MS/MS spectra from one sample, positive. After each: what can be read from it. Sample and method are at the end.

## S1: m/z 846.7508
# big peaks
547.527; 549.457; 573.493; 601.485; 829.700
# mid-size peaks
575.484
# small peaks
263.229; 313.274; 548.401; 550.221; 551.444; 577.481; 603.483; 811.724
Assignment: The ion is C53H100NO6+. Some main peaks are unassigned, so the spectrum may be mixed. Observed at 27.1 min.

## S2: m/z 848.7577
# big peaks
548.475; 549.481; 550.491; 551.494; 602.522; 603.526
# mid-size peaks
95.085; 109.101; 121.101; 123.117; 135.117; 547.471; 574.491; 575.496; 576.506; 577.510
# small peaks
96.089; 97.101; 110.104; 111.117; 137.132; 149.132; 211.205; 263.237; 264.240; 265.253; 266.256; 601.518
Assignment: The ion is C53H100NO6+. The selected precursor is its M+2 isotope peak. Observed at 27.0 min.

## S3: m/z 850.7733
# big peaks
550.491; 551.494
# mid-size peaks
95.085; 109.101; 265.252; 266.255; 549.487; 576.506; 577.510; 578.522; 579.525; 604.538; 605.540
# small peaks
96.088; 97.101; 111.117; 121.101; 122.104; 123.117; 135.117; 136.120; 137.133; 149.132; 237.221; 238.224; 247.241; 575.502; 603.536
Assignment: Best ion formula, uncertain: C53H102NO6+. The selected precursor is its M+2 isotope peak. Observed at 27.5 min.

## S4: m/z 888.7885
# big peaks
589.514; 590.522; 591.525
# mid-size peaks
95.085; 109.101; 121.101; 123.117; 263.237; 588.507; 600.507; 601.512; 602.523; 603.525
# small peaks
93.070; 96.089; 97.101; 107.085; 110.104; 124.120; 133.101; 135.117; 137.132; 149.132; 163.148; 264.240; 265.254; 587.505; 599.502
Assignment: The ion is C56H104NO6+. The selected precursor is its M+2 isotope peak. Observed at 27.4 min.

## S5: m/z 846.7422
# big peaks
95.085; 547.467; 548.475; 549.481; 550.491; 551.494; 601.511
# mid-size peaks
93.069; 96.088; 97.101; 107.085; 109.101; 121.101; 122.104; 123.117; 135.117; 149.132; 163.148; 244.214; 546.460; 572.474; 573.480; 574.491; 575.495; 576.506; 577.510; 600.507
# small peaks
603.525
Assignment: The ion is C53H98NO6+. The selected precursor is its M+2 isotope peak. Observed at 26.7 min.

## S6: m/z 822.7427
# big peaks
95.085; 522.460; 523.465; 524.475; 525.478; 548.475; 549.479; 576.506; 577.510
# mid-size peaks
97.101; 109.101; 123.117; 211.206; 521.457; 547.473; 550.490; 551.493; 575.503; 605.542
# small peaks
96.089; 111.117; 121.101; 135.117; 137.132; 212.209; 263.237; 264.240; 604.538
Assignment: The ion is C51H98NO6+. The selected precursor is its M+2 isotope peak. Observed at 27.0 min.

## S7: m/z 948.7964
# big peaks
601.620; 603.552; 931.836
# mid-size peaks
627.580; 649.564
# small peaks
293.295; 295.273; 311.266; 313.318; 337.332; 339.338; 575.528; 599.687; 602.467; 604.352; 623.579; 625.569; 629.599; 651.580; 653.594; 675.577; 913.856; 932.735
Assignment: Best ion formula, uncertain: C61H106NO6+. A better scan would help confirm this. Observed at 27.2 min.

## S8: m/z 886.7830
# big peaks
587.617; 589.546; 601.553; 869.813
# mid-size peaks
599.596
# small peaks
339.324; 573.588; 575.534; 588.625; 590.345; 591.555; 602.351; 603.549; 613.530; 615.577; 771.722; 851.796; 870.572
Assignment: Best ion formula, uncertain: C56H104NO6+. Observed at 27.3 min.

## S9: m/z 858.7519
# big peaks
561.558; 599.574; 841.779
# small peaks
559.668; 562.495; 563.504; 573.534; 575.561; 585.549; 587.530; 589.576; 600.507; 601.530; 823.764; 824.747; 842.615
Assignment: The ion is C54H100NO6+. Likely class: Glycerolipids. A better scan would help confirm this. Observed at 26.8 min.
Fragment ions: 599.574 C41H75O2+; 563.504 C36H67O4+; 561.558 C38H73O2+

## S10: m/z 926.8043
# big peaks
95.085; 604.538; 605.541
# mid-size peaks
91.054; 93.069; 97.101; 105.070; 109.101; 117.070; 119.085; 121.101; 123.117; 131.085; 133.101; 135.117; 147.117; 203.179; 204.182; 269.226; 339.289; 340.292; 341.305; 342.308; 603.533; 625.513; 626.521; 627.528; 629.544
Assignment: Best ion formula, uncertain: C59H106NO6+. Likely class: Glycerolipids. The selected precursor is its M+2 isotope peak. Observed at 27.5 min.

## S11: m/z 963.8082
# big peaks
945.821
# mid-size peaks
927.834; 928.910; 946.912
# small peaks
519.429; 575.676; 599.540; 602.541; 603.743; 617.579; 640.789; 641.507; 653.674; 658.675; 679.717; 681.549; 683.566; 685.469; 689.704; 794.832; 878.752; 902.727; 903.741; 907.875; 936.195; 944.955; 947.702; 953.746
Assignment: Best ion formula, uncertain: C61H107N2O6+. Another ion of the same compound would help confirm this. Some main peaks are unassigned, so the spectrum may be mixed. Observed at 27.0 min.

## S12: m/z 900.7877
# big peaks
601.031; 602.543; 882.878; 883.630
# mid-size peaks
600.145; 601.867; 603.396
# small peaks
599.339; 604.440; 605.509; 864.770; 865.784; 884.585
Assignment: Best ion formula, uncertain: C57H104NO6+. The selected precursor is its M+2 isotope peak. Observed at 27.1 min.

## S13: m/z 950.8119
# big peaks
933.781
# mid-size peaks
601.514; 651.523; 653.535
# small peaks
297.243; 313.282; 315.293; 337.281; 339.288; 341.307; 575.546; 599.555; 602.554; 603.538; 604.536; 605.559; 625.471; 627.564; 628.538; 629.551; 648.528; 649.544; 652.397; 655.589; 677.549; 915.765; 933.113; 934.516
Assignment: The ion is C61H108NO6+. Observed at 27.4 min.

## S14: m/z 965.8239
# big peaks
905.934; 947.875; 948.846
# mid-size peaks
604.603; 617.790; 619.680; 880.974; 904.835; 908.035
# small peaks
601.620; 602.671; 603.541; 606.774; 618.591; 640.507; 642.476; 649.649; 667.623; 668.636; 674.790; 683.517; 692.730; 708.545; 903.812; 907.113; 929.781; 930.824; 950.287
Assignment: Best ion formula, uncertain: C61H109N2O6+. Another ion of the same compound would help confirm this. Observed at 27.4 min.

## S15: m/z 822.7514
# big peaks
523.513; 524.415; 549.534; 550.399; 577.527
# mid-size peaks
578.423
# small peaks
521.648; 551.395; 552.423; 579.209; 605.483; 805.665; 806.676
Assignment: Best ion formula, uncertain: C51H100NO6+. A better scan would help confirm this. Observed at 27.5 min.

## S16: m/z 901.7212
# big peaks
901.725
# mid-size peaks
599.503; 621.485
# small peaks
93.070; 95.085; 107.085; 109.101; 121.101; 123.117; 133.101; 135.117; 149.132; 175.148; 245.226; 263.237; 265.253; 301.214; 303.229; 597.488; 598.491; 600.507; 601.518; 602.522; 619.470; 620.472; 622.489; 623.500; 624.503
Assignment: Best ion formula, uncertain: C57H98NaO6+. Observed at 26.7 min.
Fragment ions: 901.725 precursor; 597.488 C39H65O4+; 303.229 C18H32NaO2+; 263.237 C18H31O+; 123.117 C9H15+; 121.101 C9H13+; 109.101 C8H13+; 95.085 C7H11+

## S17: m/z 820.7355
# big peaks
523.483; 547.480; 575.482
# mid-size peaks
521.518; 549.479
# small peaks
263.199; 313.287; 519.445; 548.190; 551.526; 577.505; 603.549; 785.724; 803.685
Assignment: The ion is C51H98NO6+. Observed at 27.1 min.

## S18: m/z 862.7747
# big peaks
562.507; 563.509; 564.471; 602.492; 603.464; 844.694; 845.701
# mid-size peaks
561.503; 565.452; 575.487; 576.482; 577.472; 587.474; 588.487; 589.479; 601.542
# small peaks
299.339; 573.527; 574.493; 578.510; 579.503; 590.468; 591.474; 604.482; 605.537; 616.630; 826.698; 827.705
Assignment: Best ion formula, uncertain: C54H102NO6+. The selected precursor is its M+2 isotope peak. Observed at 27.3 min.

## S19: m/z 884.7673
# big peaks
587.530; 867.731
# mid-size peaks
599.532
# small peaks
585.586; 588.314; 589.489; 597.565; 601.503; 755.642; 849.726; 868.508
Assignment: Best ion formula, uncertain: C56H102NO6+. A better scan would help confirm this. Observed at 26.9 min.

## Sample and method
Organism or sample type: Homo sapiens
Sample: method: LC-MS positive mode, Orbitrap Velos, CSH column; extract: modified Folch chloroform/methanol; material: plasma
Project: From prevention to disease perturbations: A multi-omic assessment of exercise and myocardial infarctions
